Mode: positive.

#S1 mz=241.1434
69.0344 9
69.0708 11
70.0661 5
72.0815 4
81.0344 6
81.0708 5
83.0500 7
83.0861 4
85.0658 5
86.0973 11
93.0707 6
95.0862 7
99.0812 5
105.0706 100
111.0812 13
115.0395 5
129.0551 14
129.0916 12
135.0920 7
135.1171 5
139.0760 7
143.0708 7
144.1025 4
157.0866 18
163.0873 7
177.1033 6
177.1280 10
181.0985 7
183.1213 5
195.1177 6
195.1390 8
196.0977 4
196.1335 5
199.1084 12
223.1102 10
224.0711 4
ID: Fragments with one fitting formula: 157.0866 C8H13O3+, 143.0708 C7H11O3+, 135.1171 C10H15+, 135.0920 C8H11N2+, 129.0916 C7H13O2+, 129.0551 C6H9O3+, 111.0812 C7H11O+, 105.0706 C8H9+, 99.0812 C6H11O+, 95.0862 C7H11+, 93.0707 C7H9+, 86.0973 C5H12N+, 83.0500 C5H7O+, 81.0708 C6H9+, 81.0344 C5H5O+, 69.0708 C5H9+, 69.0344 C4H5O+. Observed at 9.0 min.

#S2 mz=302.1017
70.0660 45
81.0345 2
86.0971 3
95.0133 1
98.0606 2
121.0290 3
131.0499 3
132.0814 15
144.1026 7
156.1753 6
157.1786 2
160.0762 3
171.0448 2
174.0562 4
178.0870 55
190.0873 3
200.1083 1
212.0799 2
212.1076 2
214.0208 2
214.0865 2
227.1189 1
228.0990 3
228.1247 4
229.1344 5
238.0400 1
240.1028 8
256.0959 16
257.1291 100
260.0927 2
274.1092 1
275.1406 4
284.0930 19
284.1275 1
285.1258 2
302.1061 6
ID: C16H16NO5+; most likely C16H15NO5 as [M+H]+. No structure assigned. Estimated probability 0.72. Observed at 9.0 min.
Peak formulas, by exact mass: 70.0660 C4H8N+ | 132.0814 C9H10N+ | 178.0870 C10H12NO2+ | 240.1028 C15H14NO2+ (CH2O3 lost) | 284.0930 C16H14NO4+ (H2O lost) | 302.1061 C16H16NO5+ precursor

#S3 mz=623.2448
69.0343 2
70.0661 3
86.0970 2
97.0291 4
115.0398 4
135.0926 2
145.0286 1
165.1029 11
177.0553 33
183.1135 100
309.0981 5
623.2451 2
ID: Fragments with one fitting formula: 165.1029 C9H13N2O+. Candidate ion formulas, none certain: C29H39N2O13+, score 0.46. Observed at 9.0 min.

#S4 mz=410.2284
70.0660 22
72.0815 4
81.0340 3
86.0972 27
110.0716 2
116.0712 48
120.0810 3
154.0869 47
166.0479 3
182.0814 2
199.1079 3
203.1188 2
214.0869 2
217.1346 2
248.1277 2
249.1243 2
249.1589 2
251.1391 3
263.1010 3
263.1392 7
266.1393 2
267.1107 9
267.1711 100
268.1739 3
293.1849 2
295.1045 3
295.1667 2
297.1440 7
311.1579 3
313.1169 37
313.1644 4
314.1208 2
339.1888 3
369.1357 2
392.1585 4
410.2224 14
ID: Fragments with one fitting formula: 154.0869 C8H12NO2+, 116.0712 C5H10NO2+, 86.0972 C5H12N+, 70.0660 C4H8N+. Candidate ion formulas, none certain: C20H32N3O6+, score 0.34. Observed at 9.0 min.

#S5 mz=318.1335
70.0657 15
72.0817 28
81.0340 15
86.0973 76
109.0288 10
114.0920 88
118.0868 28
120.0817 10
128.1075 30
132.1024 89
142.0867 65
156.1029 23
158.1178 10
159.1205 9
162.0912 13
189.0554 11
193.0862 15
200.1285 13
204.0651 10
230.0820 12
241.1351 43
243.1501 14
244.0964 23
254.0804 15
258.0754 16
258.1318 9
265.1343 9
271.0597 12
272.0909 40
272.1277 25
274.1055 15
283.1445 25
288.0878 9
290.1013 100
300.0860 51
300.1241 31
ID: Tentative composition C17H20NO5+. Estimated probability 0.52. Observed at 9.0 min.
Peak formulas, by exact mass: 70.0657 C4H8N+ | 72.0817 C4H10N+ | 81.0340 C5H5O+ | 86.0973 C5H12N+ | 109.0288 C6H5O2+ | 114.0920 C6H12NO+ | 118.0868 C5H12NO2+ | 120.0817 C8H10N+ | 128.1075 C7H14NO+ | 132.1024 C6H14NO2+ | 142.0867 C7H12NO2+ | 156.1029 C8H14NO2+ | 162.0912 C10H12NO+ | 189.0554 C11H9O3+ | 193.0862 C11H13O3+ | 230.0820 C13H12NO3+ (C4H8O2 lost) | 288.0878 C15H14NO5+ (C2H6 lost) | 300.1241 C17H18NO4+ (H2O lost)

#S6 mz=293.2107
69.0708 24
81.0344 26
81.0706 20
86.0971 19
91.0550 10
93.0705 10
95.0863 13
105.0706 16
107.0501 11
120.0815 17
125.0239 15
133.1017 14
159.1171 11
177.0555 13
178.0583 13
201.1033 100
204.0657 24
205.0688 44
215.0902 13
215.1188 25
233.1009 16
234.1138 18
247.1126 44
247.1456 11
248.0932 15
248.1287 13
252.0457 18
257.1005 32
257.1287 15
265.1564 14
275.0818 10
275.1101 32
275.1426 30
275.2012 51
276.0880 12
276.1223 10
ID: Precursor loses H2O to 275.2012. Fragments with one fitting formula: 159.1171 C12H15+, 133.1017 C10H13+, 125.0239 C6H5O3+, 107.0501 C7H7O+, 105.0706 C8H9+, 95.0863 C7H11+, 93.0705 C7H9+, 91.0550 C7H7+, 86.0971 C5H12N+, 81.0706 C6H9+, 81.0344 C5H5O+, 69.0708 C5H9+. Observed at 9.0 min.

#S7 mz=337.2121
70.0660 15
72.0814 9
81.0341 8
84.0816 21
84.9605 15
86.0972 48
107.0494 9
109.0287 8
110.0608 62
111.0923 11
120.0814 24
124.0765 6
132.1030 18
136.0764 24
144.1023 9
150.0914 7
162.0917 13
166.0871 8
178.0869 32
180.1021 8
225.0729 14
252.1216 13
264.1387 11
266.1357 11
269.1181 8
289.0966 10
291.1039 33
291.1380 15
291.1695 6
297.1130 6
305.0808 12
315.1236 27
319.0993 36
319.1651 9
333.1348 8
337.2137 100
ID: Tentative composition C18H29N2O4+. This scan alone may not settle the call. Estimated probability 0.70. Observed at 9.0 min.
Peak formulas, by exact mass: 70.0660 C4H8N+ | 72.0814 C4H10N+ | 81.0341 C5H5O+ | 84.0816 C5H10N+ | 86.0972 C5H12N+ | 107.0494 C7H7O+ | 109.0287 C6H5O2+ | 110.0608 C6H8NO+ | 111.0923 C6H11N2+ | 120.0814 C8H10N+ | 124.0765 C7H10NO+ | 132.1030 C6H14NO2+ | 136.0764 C8H10NO+ | 144.1023 C7H14NO2+ | 150.0914 C9H12NO+ | 162.0917 C10H12NO+ | 166.0871 C9H12NO2+ | 178.0869 C10H12NO2+ | 180.1021 C10H14NO2+ | 337.2137 C18H29N2O4+ precursor

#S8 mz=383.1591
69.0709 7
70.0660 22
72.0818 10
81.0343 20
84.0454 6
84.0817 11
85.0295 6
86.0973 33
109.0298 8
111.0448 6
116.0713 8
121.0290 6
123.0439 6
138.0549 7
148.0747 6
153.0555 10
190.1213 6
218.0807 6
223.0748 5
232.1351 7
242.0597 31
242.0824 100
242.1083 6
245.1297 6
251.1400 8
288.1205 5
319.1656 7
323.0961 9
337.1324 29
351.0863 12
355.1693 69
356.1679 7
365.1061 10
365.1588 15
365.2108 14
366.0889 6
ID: Fragments with one fitting formula: 153.0555 C8H9O3+, 116.0713 C5H10NO2+, 111.0448 C6H7O2+, 86.0973 C5H12N+, 84.0817 C5H10N+, 84.0454 C4H6NO+, 81.0343 C5H5O+, 70.0660 C4H8N+. Observed at 9.0 min.

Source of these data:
Source given for the study: cereal vinegar sediment (food)
Instrument: Q Exactive HF-X
Preparation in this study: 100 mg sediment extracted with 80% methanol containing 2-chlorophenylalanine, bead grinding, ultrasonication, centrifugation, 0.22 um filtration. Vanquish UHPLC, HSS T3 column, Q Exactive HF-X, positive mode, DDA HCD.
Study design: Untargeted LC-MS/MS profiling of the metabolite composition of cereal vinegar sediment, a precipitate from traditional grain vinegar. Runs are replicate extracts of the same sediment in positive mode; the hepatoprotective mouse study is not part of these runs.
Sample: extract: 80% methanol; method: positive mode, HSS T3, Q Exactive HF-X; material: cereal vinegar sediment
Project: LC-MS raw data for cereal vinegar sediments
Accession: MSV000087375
